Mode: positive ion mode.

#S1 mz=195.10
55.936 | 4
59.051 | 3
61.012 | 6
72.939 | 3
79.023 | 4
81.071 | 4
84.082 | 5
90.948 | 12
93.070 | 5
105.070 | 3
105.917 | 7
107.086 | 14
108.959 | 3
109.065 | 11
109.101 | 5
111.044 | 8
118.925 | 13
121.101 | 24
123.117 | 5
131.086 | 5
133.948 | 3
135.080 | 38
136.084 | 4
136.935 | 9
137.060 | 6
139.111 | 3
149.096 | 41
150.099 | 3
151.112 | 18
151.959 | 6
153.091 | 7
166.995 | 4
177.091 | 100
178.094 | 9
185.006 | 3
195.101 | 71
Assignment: Small ions: 131.086 C10H11+, 123.117 C9H15+, 111.044 C6H7O2+, 109.101 C8H13+, 109.065 C7H9O+, 107.086 C8H11+, 93.070 C7H9+. Observed at 2.4 min.

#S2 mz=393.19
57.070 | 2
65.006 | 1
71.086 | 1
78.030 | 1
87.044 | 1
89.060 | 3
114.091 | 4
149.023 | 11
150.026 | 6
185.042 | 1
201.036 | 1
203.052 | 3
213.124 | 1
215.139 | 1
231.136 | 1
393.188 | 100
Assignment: Small ions: 114.091 C6H12NO+, 89.060 C4H9O2+, 87.044 C4H7O2+, 71.086 C5H11+, 57.070 C4H9+. Observed at 2.4 min.

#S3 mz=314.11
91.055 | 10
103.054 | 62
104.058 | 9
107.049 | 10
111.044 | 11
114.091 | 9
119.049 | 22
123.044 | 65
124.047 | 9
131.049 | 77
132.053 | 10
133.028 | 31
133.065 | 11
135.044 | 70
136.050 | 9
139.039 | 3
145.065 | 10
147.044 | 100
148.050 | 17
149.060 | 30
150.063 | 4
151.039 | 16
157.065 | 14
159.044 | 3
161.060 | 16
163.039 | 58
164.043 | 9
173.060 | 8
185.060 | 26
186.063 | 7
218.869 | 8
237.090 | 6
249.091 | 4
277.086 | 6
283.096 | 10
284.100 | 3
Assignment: Best ion formula, uncertain: C18H17O5+. What was isolated is the M+1 isotope of that ion. Observed at 2.4 min.

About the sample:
Species: Euphorbiaceae
Instrument: Q-Exactive Plus
Preparation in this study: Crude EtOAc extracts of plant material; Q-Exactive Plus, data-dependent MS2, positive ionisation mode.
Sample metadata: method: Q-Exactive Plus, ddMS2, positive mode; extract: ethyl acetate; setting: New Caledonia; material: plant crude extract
Project: New Caledonian Euphorbiaceae part1
